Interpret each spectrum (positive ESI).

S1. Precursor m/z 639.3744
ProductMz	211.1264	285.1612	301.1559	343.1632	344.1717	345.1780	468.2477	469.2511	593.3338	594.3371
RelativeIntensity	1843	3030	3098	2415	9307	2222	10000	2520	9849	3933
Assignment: C35H51N4O7+; most likely C35H50N4O7 as [M+H]+. No structure assigned. Class: Tetrapyrroles and derivatives. RT 2.9 min.
Fragment ions: 593.3338 C33H45N4O6+ (C2H6O lost); 468.2477 C26H34N3O5+; 344.1717 C19H24N2O4+•; 343.1632 C19H23N2O4+; 285.1612 C22H21+

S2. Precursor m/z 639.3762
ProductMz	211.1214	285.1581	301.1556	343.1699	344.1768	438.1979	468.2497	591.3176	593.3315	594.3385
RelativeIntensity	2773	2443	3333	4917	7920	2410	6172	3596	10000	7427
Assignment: C35H51N4O7+; most likely C35H50N4O7 as [M+H]+. No structure assigned. Class: Tetrapyrroles and derivatives. A better scan would help confirm this. RT 2.9 min.
Fragment ions: 593.3315 C33H45N4O6+ (C2H6O lost); 591.3176 C33H43N4O6+ (C2H8O lost); 468.2497 C26H34N3O5+; 438.1979 C24H28N3O5+; 344.1768 C24H24O2+•; 343.1699 C24H23O2+; 301.1556 C20H19N3+•; 285.1581 C17H21N2O2+; 211.1214 C14H15N2+

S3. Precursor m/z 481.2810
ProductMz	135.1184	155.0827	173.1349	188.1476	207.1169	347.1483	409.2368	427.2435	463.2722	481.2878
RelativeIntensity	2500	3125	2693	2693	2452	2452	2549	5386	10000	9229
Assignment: Formula: undetermined. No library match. RT 3.0 min.

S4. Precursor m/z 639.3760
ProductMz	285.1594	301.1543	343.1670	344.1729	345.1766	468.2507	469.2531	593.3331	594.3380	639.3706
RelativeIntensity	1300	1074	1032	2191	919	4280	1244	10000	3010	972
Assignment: C35H51N4O7+; most likely C35H50N4O7 as [M+H]+. No structure assigned. Class: Tetrapyrroles and derivatives. RT 3.0 min.
Fragment ions: 639.3706 C35H51N4O7+ (precursor); 593.3331 C33H45N4O6+ (C2H6O lost); 468.2507 C26H34N3O5+; 344.1729 C22H22N3O+; 343.1670 C24H23O2+; 301.1543 C17H21N2O3+; 285.1594 C17H21N2O2+

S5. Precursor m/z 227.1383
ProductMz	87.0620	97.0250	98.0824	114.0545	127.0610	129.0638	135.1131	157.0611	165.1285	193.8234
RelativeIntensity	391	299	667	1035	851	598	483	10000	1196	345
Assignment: [M+H]+ of C11H18N2O3; best candidate, uncertain: pentobarbital, CCCC(C)C1(CC)C(=O)NC(=O)NC1=O. A better scan would help confirm this. RT 3.0 min.
Fragment ions: 157.0611 C6H9N2O3+ (C5H10 lost); 135.1131 C5H15N2O2+ (C6H4O lost); 114.0545 C5H8NO2+
Candidates for C11H18N2O3 [M+H]+, with the chance of each: 0.54 pentobarbital, CCCC(C)C1(CC)C(=O)NC(=O)NC1=O; 0.05 5-ethyl-5-pentan-3-yl-1,3-diazinane-2,4,6-trione, CCC(CC)C1(CC)C(=O)NC(=O)NC1=O; 0.05 Amobarbital, CCC1(CCC(C)C)C(=O)N=C(O)NC1=O; 0.04 5-ethyl-1-pentan-2-yl-1,3-diazinane-2,4,6-trione, CCCC(C)N1C(=O)NC(=O)C(CC)C1=O; 0.32 something else

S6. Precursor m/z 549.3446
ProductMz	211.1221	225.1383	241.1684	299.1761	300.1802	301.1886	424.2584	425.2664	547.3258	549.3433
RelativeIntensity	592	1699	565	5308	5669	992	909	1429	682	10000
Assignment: C32H45N4O4+; most likely C32H44N4O4 as [M+H]+. No structure assigned. Class: Tetrapyrroles and derivatives. A better scan would help confirm this. RT 3.1 min.
Fragment ions: 549.3433 C32H45N4O4+ (precursor); 425.2664 C27H37O4+; 424.2584 C25H34N3O3+; 301.1886 C18H25N2O2+; 300.1802 C18H24N2O2+•; 299.1761 C18H23N2O2+; 241.1684 C16H21N2+; 225.1383 C15H17N2+; 211.1221 C14H15N2+

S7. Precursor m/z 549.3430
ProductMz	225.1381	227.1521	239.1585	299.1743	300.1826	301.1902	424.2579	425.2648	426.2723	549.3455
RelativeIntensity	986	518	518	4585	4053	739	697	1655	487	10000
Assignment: C32H45N4O4+; most likely C32H44N4O4 as [M+H]+. No structure assigned. Class: Tetrapyrroles and derivatives. A better scan would help confirm this. RT 3.1 min.
Fragment ions: 549.3455 C32H45N4O4+ (precursor); 426.2723 C25H36N3O3+; 425.2648 C27H37O4+; 424.2579 C25H34N3O3+; 301.1902 C18H25N2O2+; 300.1826 C18H24N2O2+•; 299.1743 C18H23N2O2+; 227.1521 C15H19N2+; 225.1381 C15H17N2+

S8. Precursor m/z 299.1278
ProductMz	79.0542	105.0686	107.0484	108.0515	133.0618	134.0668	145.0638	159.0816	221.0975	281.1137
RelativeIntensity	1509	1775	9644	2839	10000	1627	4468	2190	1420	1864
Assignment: Composition C18H19O4+; not identified further. RT 3.1 min.

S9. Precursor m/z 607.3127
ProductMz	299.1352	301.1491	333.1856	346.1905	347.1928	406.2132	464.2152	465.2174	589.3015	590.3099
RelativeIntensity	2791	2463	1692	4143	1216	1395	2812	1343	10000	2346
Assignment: Best ion formula, uncertain: C33H43N4O7+. Class: Tetrapyrroles and derivatives. A better scan would help confirm this. RT 3.1 min.
Fragment ions: 590.3099 C33H42N4O6+•; 589.3015 C33H41N4O6+ (H2O lost); 464.2152 C26H30N3O5+; 346.1905 C22H24N3O+; 333.1856 C23H25O2+; 301.1491 C12H21N4O5+

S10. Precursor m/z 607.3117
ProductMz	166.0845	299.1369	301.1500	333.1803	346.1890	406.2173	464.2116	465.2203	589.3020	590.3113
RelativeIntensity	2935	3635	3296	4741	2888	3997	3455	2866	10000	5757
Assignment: Best ion formula, uncertain: C33H43N4O7+. Class: Tetrapyrroles and derivatives. A better scan would help confirm this. RT 3.2 min.
Fragment ions: 590.3113 C33H42N4O6+•; 589.3020 C33H41N4O6+ (H2O lost); 406.2173 C20H30N4O5+•; 346.1890 C22H24N3O+; 333.1803 C18H25N2O4+; 301.1500 C12H21N4O5+; 299.1369 C17H19N2O3+; 166.0845 C7H10N4O+•

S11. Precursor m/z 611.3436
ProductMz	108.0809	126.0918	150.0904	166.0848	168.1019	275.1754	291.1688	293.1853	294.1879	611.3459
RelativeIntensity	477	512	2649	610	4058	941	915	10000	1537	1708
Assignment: Best ion formula, uncertain: C33H47N4O7+. Class: Tetrapyrroles and derivatives. RT 3.2 min.
Fragment ions: 611.3459 C33H47N4O7+ (precursor); 293.1853 C16H25N2O3+; 291.1688 C16H23N2O3+; 275.1754 C16H23N2O2+; 168.1019 C9H14NO2+; 166.0848 C9H12NO2+; 150.0904 C9H12NO+; 126.0918 C7H12NO+; 108.0809 C7H10N+

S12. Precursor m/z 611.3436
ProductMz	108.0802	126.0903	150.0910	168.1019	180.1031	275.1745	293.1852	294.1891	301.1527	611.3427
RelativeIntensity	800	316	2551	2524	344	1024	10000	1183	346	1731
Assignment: Best ion formula, uncertain: C33H47N4O7+. RT 3.2 min.
Fragment ions: 611.3427 C33H47N4O7+ (precursor); 293.1852 C16H25N2O3+; 275.1745 C16H23N2O2+; 168.1019 C9H14NO2+; 150.0910 C9H12NO+; 108.0802 C7H10N+

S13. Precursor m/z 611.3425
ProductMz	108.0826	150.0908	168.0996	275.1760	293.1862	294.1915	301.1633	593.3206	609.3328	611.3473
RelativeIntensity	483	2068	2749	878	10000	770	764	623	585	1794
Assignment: C33H47N4O7+; most likely C33H46N4O7 as [M+H]+. No structure assigned. Class: Tetrapyrroles and derivatives. A better scan would help confirm this. RT 3.2 min.
Fragment ions: 611.3473 C33H47N4O7+ (precursor); 293.1862 C16H25N2O3+; 275.1760 C16H23N2O2+; 168.0996 C7H12N4O+•; 150.0908 C9H12NO+

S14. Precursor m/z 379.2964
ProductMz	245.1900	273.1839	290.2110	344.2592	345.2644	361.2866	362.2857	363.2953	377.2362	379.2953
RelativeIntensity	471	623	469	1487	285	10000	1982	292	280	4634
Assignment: Best ion formula, uncertain: C22H39N2O3+. A better scan would help confirm this. RT 3.2 min.

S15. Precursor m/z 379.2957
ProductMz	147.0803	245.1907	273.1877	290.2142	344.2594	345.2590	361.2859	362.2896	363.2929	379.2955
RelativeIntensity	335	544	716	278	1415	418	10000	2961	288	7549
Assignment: C22H39N2O3+; most likely C22H38N2O3 as [M+H]+. No structure assigned. RT 3.3 min.
Fragment ions: 379.2955 C22H39N2O3+ (precursor); 361.2859 C22H37N2O2+ (H2O lost); 245.1907 C17H25O+

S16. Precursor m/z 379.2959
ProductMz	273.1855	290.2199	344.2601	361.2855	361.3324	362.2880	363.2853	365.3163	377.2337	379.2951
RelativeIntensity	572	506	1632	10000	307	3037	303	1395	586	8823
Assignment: Best ion formula, uncertain: C22H39N2O3+. A better scan would help confirm this. RT 3.3 min.
Fragment ions: 379.2951 C22H39N2O3+ (precursor); 361.2855 C22H37N2O2+ (H2O lost)

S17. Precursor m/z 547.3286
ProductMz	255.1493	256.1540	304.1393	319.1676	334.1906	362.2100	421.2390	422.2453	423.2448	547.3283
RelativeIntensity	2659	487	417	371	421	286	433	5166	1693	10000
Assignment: C32H43N4O4+; most likely C32H42N4O4 as [M+H]+. No structure assigned. Class: Tetrapyrroles and derivatives. RT 3.5 min.
Fragment ions: 547.3283 C32H43N4O4+ (precursor); 422.2453 C30H32NO+; 362.2100 C24H28NO2+; 334.1906 C21H24N3O+; 319.1676 C22H23O2+; 255.1493 C16H19N2O+

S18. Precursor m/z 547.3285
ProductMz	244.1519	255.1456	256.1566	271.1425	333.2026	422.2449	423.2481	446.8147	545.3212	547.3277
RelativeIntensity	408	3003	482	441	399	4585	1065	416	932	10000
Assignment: C32H43N4O4+; most likely C32H42N4O4 as [M+H]+. No structure assigned. Class: Tetrapyrroles and derivatives. A better scan would help confirm this. RT 3.5 min.
Fragment ions: 271.1425 C16H19N2O2+; 256.1566 C16H20N2O+•

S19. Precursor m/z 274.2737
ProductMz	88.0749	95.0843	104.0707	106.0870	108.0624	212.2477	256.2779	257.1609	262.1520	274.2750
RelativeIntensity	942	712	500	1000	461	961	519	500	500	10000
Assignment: Composition C16H36NO2+; not identified further. RT 3.6 min.

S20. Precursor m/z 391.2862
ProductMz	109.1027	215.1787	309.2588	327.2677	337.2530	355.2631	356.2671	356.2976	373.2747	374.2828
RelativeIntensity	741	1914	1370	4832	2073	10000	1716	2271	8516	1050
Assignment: Tentatively 12-Ketolithocholic acid, CC(CCC(=O)O)C1CCC2C3CCC4CC(O)CCC4(C)C3CC(=O)C12C or a related isomer (C24H38O4, [M+H]+). Class: Steroids and steroid derivatives. RT 3.7 min.
Fragment ions: 373.2747 C24H37O3+ (H2O lost); 355.2631 C24H35O2+ (2 H2O lost); 337.2530 C24H33O+ (3 H2O lost); 327.2677 C23H35O+ (CH2O2 + H2O lost); 215.1787 C16H23+
Candidates for C24H38O4 [M+H]+, with the chance of each: 0.23 12-Ketolithocholic acid, CC(CCC(=O)O)C1CCC2C3CCC4CC(O)CCC4(C)C3CC(=O)C12C; 0.08 3beta-Hydroxy-11-oxo-5beta-cholan-24-oic Acid, CC(CCC(=O)O)C1CCC2C3CCC4CC(O)CCC4(C)C3C(=O)CC12C; 0.05 3a,7k-chenodeoxy-cholic-acid, CC(CCC(=O)O)C1CCC2C3C(=O)CC4CC(O)CCC4(C)C3CCC12C; 0.64 something else

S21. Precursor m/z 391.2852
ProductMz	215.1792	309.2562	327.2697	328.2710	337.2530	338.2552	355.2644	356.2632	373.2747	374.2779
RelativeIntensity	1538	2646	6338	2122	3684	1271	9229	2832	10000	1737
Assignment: Composition C24H39O4+; not identified further. A better scan would help confirm this. RT 3.8 min.

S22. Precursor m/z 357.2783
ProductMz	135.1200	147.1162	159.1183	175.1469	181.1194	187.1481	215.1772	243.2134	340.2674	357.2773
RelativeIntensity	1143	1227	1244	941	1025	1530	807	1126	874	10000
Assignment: Composition C24H37O2+; not identified further. RT 3.8 min.

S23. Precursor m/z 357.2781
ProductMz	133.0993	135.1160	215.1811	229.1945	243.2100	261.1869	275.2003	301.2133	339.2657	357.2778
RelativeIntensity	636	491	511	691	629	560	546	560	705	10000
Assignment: Composition C24H37O2+; not identified further. RT 3.9 min.

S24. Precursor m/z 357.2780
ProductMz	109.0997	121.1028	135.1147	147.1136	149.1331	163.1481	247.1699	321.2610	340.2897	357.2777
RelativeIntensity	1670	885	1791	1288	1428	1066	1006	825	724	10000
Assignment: Composition C24H37O2+; not identified further. RT 3.9 min.

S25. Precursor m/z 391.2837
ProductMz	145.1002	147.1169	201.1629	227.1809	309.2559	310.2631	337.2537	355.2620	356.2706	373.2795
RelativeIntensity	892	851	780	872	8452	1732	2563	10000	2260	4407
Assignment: [M+H]+ of C24H38O4; best candidate, uncertain: 12-Ketolithocholic acid, CC(CCC(=O)O)C1CCC2C3CCC4CC(O)CCC4(C)C3CC(=O)C12C. Class: Steroids and steroid derivatives. RT 3.9 min.
Fragment ions: 356.2706 C24H36O2+•; 355.2620 C24H35O2+ (2 H2O lost); 310.2631 C23H34+•; 309.2559 C23H33+ (CH6O4 lost); 201.1629 C15H21+; 147.1169 C11H15+; 145.1002 C11H13+
Candidates for C24H38O4 [M+H]+, with the chance of each: 0.57 12-Ketolithocholic acid, CC(CCC(=O)O)C1CCC2C3CCC4CC(O)CCC4(C)C3CC(=O)C12C; 0.07 CC(CCC(=O)O)C1CCC2C3CCC4CCCCC4(C)C3C(=O)C(O)C12C; 0.04 3beta-Hydroxy-11-oxo-5beta-cholan-24-oic Acid, CC(CCC(=O)O)C1CCC2C3CCC4CC(O)CCC4(C)C3C(=O)CC12C; 0.04 3a,7k-chenodeoxy-cholic-acid, CC(CCC(=O)O)C1CCC2C3C(=O)CC4CC(O)CCC4(C)C3CCC12C; 0.04 7beta-Hydroxy-12-oxo-5beta-cholan-24-oic Acid, CC(CCC(=O)O)C1CCC2C3C(O)CC4CCCCC4(C)C3CC(=O)C12C; 0.24 something else

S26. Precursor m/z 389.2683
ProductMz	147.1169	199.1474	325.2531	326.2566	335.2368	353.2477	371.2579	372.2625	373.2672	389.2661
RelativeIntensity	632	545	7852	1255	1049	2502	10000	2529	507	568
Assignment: Tentatively 3,12-Diketocholanic acid, CC(CCC(=O)O)C1CCC2C3CCC4CC(=O)CCC4(C)C3CC(=O)C12C or a related isomer (C24H36O4, [M+H]+). Class: Steroids and steroid derivatives. RT 4.0 min.
Fragment ions: 371.2579 C24H35O3+ (H2O lost); 353.2477 C24H33O2+ (2 H2O lost); 335.2368 C24H31O+ (3 H2O lost); 325.2531 C23H33O+ (CH2O2 + H2O lost); 199.1474 C15H19+; 147.1169 C11H15+
Candidates for C24H36O4 [M+H]+, with the chance of each: 0.32 3,12-Diketocholanic acid, CC(CCC(=O)O)C1CCC2C3CCC4CC(=O)CCC4(C)C3CC(=O)C12C; 0.05 7,12-Dioxo-5beta-cholan-24-oic acid, CC(CCC(=O)O)C1CCC2C3C(=O)CC4CCCCC4(C)C3CC(=O)C12C; 0.63 something else

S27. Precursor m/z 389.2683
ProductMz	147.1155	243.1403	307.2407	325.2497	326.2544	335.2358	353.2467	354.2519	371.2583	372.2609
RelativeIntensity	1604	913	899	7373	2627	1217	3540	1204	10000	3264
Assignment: Tentatively 3,12-Diketocholanic acid, CC(CCC(=O)O)C1CCC2C3CCC4CC(=O)CCC4(C)C3CC(=O)C12C or a related isomer (C24H36O4, [M+H]+). Class: Steroids and steroid derivatives. RT 4.0 min.
Fragment ions: 371.2583 C24H35O3+ (H2O lost); 353.2467 C24H33O2+ (2 H2O lost); 335.2358 C24H31O+ (3 H2O lost); 325.2497 C23H33O+ (CH2O2 + H2O lost); 307.2407 C23H31+ (CH6O4 lost); 147.1155 C11H15+
Candidates for C24H36O4 [M+H]+, with the chance of each: 0.32 3,12-Diketocholanic acid, CC(CCC(=O)O)C1CCC2C3CCC4CC(=O)CCC4(C)C3CC(=O)C12C; 0.05 7,12-Dioxo-5beta-cholan-24-oic acid, CC(CCC(=O)O)C1CCC2C3C(=O)CC4CCCCC4(C)C3CC(=O)C12C; 0.63 something else

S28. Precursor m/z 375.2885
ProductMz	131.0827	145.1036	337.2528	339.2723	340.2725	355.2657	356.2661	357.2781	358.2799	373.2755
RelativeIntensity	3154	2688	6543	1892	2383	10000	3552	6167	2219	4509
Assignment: Composition C24H39O3+; not identified further. A better scan would help confirm this. RT 4.3 min.

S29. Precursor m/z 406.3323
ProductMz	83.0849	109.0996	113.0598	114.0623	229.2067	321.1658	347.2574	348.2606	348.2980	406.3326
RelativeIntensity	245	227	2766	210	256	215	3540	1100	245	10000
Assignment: Best ion formula, uncertain: C25H44NO3+. RT 4.3 min.
Fragment ions: 406.3326 C25H44NO3+ (precursor); 347.2574 C22H35O3+ (C3H9N lost); 113.0598 C6H9O2+; 83.0849 C6H11+

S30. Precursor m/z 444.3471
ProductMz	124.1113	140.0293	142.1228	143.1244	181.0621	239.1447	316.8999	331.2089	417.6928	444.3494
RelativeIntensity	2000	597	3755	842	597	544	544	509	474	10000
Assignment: Low-mass fragments fit 142.1228 C8H16NO+, 124.1113 C8H14N+. Formula: undetermined. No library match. RT 4.5 min.

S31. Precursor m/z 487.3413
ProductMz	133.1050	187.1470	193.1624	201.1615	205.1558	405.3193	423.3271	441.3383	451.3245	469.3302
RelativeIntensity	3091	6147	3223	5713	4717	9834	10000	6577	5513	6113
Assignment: Composition C30H47O5+; not identified further. A better scan would help confirm this. RT 4.5 min.

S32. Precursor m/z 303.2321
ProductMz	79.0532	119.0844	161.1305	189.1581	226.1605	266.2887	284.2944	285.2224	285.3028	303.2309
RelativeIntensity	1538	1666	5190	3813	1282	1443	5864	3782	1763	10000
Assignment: Composition C20H31O2+; not identified further. Much of the strong signal is not assigned to this ion. RT 4.7 min.

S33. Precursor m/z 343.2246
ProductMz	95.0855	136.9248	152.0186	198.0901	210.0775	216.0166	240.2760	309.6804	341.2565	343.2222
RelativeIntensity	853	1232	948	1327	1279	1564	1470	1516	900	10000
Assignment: Best ion formula, uncertain: C20H32NaO3+. A better scan would help confirm this. RT 4.7 min.

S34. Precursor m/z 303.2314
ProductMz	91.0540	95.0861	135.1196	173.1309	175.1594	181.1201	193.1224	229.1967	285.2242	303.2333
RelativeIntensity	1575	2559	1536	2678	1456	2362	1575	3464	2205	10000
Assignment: Low-mass fragments fit 95.0861 C7H11+, 91.0540 C7H7+. Often a marker: 91.0540 (benzyl or tropylium); isomers are possible. Formula: undetermined. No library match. RT 4.8 min.

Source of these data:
Species: Homo sapiens
Instrument: maXis
Run details: method: reverse phase C18, ESI positive, maXis II; clinical group: liver cirrhosis; material: feces; extract: methanol-water (1:1)
Study: twin study
